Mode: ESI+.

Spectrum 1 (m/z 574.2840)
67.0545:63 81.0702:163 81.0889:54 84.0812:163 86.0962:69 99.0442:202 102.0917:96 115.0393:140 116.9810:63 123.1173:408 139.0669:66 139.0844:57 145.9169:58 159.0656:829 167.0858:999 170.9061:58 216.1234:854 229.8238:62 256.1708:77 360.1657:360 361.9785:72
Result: Ion formula probably C27H44NO12+. Estimated probability 0.78. Elutes at 349 s.
Peaks: 360.1657 C16H26NO8+; 256.1708 C17H22NO+; 216.1234 C10H18NO4+; 167.0858 C13H11+; 159.0656 C7H11O4+; 123.1173 C9H15+; 115.0393 C5H7O3+; 102.0917 C5H12NO+; 99.0442 C5H7O2+; 86.0962 C5H12N+; 84.0812 C5H10N+; 81.0702 C6H9+; 67.0545 C5H7+

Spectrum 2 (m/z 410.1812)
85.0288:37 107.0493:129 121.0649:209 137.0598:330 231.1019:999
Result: Tentatively Dihydroresveratrol 3-O-glucoside, OCC1OC(Oc2cc(O)cc(CCc3ccc(O)cc3)c2)C(O)C(O)C1O or a related isomer (C20H24O8, [M+NH4]+). Estimated probability 0.52. Elutes at 330 s.
Peaks: 231.1019 C14H15O3+; 137.0598 C8H9O2+; 121.0649 C8H9O+; 107.0493 C7H7O+
Possible structures for C20H24O8 [M+NH4]+ (probability): Dihydroresveratrol 3-O-glucoside, OCC1OC(Oc2cc(O)cc(CCc3ccc(O)cc3)c2)C(O)C(O)C1O: 0.27; OCC1OC(Oc2ccc(CCc3cc(O)cc(O)c3)cc2)C(O)C(O)C1O: 0.05; not listed: 0.68

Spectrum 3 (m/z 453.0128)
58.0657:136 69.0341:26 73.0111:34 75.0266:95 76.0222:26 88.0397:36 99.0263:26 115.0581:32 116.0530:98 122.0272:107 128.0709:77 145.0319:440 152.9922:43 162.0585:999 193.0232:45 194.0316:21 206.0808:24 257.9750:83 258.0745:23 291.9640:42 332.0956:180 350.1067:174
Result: Small ions: 128.0709 C6H10NO2+, 58.0657 C3H8N+. Formula: undetermined. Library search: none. Elutes at 350 s.

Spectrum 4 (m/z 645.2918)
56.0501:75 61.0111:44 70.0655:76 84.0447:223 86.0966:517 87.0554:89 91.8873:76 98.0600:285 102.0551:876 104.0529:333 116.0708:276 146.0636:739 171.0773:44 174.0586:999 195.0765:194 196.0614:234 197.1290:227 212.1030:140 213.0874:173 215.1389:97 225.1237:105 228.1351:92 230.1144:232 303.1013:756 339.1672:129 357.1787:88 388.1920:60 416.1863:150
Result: Small ions: 116.0708 C5H10NO2+, 102.0551 C4H8NO2+, 98.0600 C5H8NO+, 87.0554 C3H7N2O+, 86.0966 C5H12N+, 84.0447 C4H6NO+, 70.0655 C4H8N+, 56.0501 C3H6N+. Formula: undetermined. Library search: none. Elutes at 334 s.

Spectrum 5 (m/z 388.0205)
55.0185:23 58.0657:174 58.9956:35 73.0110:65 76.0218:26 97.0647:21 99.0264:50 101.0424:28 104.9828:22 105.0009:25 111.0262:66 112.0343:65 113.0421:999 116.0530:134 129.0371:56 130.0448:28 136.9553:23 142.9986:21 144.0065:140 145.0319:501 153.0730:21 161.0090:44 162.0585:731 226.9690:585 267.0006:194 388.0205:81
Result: Small ions: 58.0657 C3H8N+. Formula: undetermined. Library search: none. Elutes at 347 s.

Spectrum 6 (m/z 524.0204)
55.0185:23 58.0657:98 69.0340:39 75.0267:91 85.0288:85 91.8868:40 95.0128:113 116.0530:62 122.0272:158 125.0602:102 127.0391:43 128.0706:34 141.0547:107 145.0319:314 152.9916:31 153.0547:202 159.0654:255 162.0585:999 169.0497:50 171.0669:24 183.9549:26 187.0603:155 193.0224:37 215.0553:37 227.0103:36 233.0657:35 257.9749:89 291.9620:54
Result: Small ions: 159.0654 C7H11O4+, 153.0547 C8H9O3+, 141.0547 C7H9O3+, 125.0602 C7H9O2+, 95.0128 C5H3O2+, 85.0288 C4H5O2+, 58.0657 C3H8N+. Formula: undetermined. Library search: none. Elutes at 347 s.

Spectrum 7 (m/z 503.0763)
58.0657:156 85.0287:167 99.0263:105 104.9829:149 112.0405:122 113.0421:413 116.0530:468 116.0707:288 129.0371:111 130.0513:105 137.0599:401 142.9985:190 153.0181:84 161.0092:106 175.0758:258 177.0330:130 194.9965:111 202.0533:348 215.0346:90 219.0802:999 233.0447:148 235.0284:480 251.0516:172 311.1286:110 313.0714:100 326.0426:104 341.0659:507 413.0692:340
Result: Small ions: 116.0707 C5H10NO2+, 85.0287 C4H5O2+, 58.0657 C3H8N+. Formula: undetermined. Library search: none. Elutes at 354 s.

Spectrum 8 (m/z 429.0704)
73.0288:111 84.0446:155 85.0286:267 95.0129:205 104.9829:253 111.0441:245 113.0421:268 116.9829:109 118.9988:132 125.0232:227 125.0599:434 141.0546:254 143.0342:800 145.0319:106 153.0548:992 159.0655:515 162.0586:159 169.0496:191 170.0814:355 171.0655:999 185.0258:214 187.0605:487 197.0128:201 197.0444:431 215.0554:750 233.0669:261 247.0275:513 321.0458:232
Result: Small ions: 171.0655 C8H11O4+, 170.0814 C8H12NO3+, 159.0655 C7H11O4+, 153.0548 C8H9O3+, 143.0342 C6H7O4+, 141.0546 C7H9O3+, 125.0599 C7H9O2+, 125.0232 C6H5O3+, 111.0441 C6H7O2+, 95.0129 C5H3O2+, 85.0286 C4H5O2+, 84.0446 C4H6NO+, 73.0288 C3H5O2+. Formula: undetermined. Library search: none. Elutes at 346 s.

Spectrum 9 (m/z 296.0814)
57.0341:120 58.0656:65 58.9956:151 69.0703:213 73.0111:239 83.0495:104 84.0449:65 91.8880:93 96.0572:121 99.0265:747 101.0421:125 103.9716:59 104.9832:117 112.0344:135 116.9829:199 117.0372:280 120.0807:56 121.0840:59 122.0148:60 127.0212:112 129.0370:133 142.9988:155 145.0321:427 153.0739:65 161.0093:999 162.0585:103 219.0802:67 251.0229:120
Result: Ion formula probably C11H22NO2S3+. Estimated probability 0.72. Elutes at 342 s.
Peaks: 251.0229 C9H15O2S3+ (C2H7N lost); 162.0585 C6H12NO2S+; 161.0093 C6H9OS2+; 153.0739 C9H13S+; 145.0321 C6H9O2S+; 142.9988 C6H7S2+; 129.0370 C6H9OS+; 127.0212 C6H7OS+; 120.0807 C8H10N+; 117.0372 C5H9OS+; 116.9829 C4H5S2+; 104.9832 C3H5S2+; 101.0421 C5H9S+; 99.0265 C5H7S+; 84.0449 C4H6NO+; 83.0495 C5H7O+; 73.0111 C3H5S+; 69.0703 C5H9+; 58.9956 C2H3S+; 58.0656 C3H8N+; 57.0341 C3H5O+

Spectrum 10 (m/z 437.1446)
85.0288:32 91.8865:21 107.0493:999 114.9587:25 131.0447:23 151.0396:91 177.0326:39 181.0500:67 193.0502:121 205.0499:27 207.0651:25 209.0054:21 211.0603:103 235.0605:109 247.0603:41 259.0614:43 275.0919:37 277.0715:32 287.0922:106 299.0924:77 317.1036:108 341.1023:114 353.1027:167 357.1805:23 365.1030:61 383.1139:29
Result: Likely Nothofagin, O=C(CCc1ccc(O)cc1)c1c(O)cc(O)c(C2OC(CO)C(O)C(O)C2O)c1O or a close isomer (C21H24O10, [M+H]+). Class: Linear 1,3-diarylpropanoids. Estimated probability 0.74. Elutes at 344 s.
Peaks: 365.1030 C21H17O6+ (H8O4 lost); 353.1027 C20H17O6+ (CH8O4 lost); 341.1023 C19H17O6+ (C2H8O4 lost); 299.0924 C17H15O5+; 287.0922 C16H15O5+; 259.0614 C14H11O5+; 247.0603 C13H11O5+; 235.0605 C12H11O5+; 211.0603 C10H11O5+; 193.0502 C10H9O4+; 181.0500 C9H9O4+; 151.0396 C8H7O3+; 107.0493 C7H7O+
Possible structures for C21H24O10 [M+H]+ (probability): Nothofagin, O=C(CCc1ccc(O)cc1)c1c(O)cc(O)c(C2OC(CO)C(O)C(O)C2O)c1O: 0.47; Phloridzin, O=C(CCc1ccc(O)cc1)c1c(O)cc(O)cc1OC1OC(CO)C(O)C(O)C1O: 0.03; not listed: 0.50

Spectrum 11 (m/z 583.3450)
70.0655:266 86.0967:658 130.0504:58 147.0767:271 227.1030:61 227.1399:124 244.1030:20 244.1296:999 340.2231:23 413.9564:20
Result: Ion formula probably C27H47N6O8+. This ion alone may not settle the call. Estimated probability 0.84. Elutes at 338 s.
Peaks: 244.1296 C10H18N3O4+; 227.1399 C11H19N2O3+; 227.1030 C10H15N2O4+; 147.0767 C5H11N2O3+; 130.0504 C5H8NO3+; 86.0967 C5H12N+; 70.0655 C4H8N+

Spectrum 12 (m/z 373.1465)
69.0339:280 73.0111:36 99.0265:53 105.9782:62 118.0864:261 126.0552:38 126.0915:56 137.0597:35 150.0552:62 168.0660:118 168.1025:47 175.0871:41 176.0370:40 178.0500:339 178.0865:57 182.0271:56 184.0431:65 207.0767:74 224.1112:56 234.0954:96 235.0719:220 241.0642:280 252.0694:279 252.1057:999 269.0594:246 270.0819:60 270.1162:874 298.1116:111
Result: Small ions: 168.0660 C8H10NO3+, 126.0915 C7H12NO+, 118.0864 C5H12NO2+, 69.0339 C4H5O+. Formula: undetermined. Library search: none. Elutes at 358 s.

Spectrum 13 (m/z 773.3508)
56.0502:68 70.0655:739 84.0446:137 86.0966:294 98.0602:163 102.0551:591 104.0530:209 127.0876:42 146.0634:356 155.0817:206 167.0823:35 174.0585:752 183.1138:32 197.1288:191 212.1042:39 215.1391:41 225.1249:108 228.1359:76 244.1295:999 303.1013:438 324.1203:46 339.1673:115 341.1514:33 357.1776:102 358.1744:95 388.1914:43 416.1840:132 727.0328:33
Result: Small ions: 155.0817 C7H11N2O2+, 102.0551 C4H8NO2+, 98.0602 C5H8NO+, 86.0966 C5H12N+, 84.0446 C4H6NO+, 70.0655 C4H8N+. Formula: undetermined. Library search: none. Elutes at 330 s.

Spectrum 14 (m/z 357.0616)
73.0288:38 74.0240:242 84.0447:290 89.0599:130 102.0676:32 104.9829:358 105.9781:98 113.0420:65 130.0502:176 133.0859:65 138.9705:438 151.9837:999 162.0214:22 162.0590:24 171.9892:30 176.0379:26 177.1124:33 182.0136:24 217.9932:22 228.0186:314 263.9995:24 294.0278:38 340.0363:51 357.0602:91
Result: Precursor loses C5H7NO3 to 228.0186. Small ions: 133.0859 C6H13O3+, 130.0502 C5H8NO3+, 89.0599 C4H9O2+, 84.0447 C4H6NO+, 74.0240 C2H4NO2+. Formula: undetermined. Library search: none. Elutes at 333 s.

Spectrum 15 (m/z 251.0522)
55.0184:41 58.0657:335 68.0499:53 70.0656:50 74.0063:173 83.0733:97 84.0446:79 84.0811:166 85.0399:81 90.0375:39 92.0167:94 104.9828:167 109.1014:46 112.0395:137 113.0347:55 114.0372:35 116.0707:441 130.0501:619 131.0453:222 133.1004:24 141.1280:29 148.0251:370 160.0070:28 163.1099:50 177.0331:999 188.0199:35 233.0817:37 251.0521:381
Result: C8H15N2O3S2+; most likely C8H14N2O3S2 as [M+H]+. No structure assigned. Estimated probability 0.87. Elutes at 333 s.
Peaks: 251.0521 C8H15N2O3S2+ (precursor); 177.0331 C5H9N2O3S+ (C3H6S lost); 148.0251 C5H10NS2+; 131.0453 C4H7N2O3+; 130.0501 C5H8NO3+; 116.0707 C5H10NO2+; 113.0347 C4H5N2O2+; 112.0395 C5H6NO2+; 109.1014 C8H13+; 104.9828 C3H5S2+; 92.0167 C2H6NOS+; 85.0399 C3H5N2O+; 84.0811 C5H10N+; 84.0446 C4H6NO+; 74.0063 C2H4NS+; 70.0656 C4H8N+; 68.0499 C4H6N+; 58.0657 C3H8N+; 55.0184 C3H3O+
Possible structures for C8H14N2O3S2 [M+H]+ (probability): C=CCSSCC(N)C(=O)NCC(=O)O (in silico): 0.22; not listed: 0.78

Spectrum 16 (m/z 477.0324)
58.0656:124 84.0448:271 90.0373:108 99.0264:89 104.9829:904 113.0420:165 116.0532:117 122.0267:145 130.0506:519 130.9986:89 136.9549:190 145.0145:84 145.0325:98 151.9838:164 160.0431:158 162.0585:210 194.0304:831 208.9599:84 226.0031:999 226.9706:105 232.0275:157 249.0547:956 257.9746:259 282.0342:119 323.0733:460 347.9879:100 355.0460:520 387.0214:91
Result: Small ions: 130.0506 C5H8NO3+, 84.0448 C4H6NO+, 58.0656 C3H8N+. Formula: undetermined. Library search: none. Elutes at 353 s.

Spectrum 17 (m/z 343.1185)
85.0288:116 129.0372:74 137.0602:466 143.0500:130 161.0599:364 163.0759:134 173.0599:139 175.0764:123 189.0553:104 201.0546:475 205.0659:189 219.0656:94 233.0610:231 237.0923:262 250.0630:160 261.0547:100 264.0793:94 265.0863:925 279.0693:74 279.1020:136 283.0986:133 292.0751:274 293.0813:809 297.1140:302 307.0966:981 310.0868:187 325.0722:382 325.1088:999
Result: Ion formula C19H19O6+; adduct and structure open. Estimated probability 1.00. Elutes at 336 s.
Peaks: 307.0966 C19H15O4+ (2 H2O lost); 293.0813 C18H13O4+ (CH6O2 lost); 279.1020 C18H15O3+ (CH2O2 + H2O lost); 265.0863 C17H13O3+ (C2H6O3 lost); 261.0547 C17H9O3+ (C2H10O3 lost); 250.0630 C16H10O3+•; 237.0923 C16H13O2+; 233.0610 C16H9O2+; 219.0656 C12H11O4+; 205.0659 C15H9O+; 201.0546 C12H9O3+; 189.0553 C11H9O3+; 175.0764 C11H11O2+; 173.0599 C11H9O2+; 163.0759 C10H11O2+; 161.0599 C10H9O2+; 143.0500 C10H7O+; 137.0602 C8H9O2+; 85.0288 C4H5O2+

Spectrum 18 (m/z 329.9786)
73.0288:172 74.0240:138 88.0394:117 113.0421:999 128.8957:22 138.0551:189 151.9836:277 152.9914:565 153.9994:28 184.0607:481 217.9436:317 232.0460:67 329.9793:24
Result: Small ions: 88.0394 C3H6NO2+, 74.0240 C2H4NO2+, 73.0288 C3H5O2+. Formula: undetermined. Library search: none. Elutes at 335 s.

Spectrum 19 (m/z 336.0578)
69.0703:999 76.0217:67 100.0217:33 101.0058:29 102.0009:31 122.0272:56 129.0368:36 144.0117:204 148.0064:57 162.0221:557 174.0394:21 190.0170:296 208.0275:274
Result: Small ions: 69.0703 C5H9+. Formula candidates: C12H18NO6S2+, score 0.12. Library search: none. Elutes at 348 s.

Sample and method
Acquired on: Q Exactive
Method: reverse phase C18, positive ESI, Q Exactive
Extract: methanol-water 1:1
Material: Onions
Project: Burger ingredients common human diet
Tags: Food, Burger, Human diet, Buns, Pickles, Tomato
